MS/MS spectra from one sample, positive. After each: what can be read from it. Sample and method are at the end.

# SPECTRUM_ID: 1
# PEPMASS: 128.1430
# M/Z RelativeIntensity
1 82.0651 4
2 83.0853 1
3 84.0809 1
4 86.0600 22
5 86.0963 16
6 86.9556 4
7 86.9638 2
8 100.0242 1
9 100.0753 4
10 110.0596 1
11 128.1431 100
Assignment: Ion C8H18N+, likely [M+H]+ of C8H17N; structure open. Retention time: 2.6 min.

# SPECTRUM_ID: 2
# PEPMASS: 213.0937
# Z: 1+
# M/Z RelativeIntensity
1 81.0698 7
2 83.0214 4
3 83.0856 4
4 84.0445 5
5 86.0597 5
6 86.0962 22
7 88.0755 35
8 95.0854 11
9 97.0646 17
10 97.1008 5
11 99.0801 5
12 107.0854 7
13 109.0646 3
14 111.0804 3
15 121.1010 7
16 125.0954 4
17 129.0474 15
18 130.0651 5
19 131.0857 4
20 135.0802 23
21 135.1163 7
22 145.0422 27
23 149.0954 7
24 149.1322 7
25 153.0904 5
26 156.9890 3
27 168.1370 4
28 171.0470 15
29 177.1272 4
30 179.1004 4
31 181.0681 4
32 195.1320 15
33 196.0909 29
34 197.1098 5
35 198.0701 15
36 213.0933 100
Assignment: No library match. No confident formula. Neutral losses: CH4O to 181.0681, C3H6 to 171.0470. Fragments with one fitting formula: 149.1322 C11H17+, 149.0954 C10H13O+, 135.1163 C10H15+, 135.0802 C9H11O+, 121.1010 C9H13+, 111.0804 C7H11O+, 109.0646 C7H9O+, 107.0854 C8H11+, 99.0801 C6H11O+, 97.1008 C7H13+, 97.0646 C6H9O+, 95.0854 C7H11+, 88.0755 C4H10NO+, 86.0597 C4H8NO+, 83.0856 C6H11+, 81.0698 C6H9+. Retention time: 2.7 min.

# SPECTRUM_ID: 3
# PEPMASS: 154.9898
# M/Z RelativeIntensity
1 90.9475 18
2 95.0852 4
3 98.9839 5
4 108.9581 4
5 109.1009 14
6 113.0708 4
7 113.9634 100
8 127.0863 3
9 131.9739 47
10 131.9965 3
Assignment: Likely inorganic or metal-containing ion. Estimated probability 0.80. Retention time: 2.7 min.

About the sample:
Source: Homo sapiens
Acquired on: Q Exactive
Study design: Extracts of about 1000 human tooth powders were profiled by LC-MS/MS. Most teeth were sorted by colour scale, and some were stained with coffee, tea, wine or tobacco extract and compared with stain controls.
Extract: methanol-water (1:1)
Material: tooth powder
Method: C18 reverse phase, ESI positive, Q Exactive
Clinical group: no disease reported
Dataset: phase2 1000 teeth
Keywords: Teeth, Stains
Accession: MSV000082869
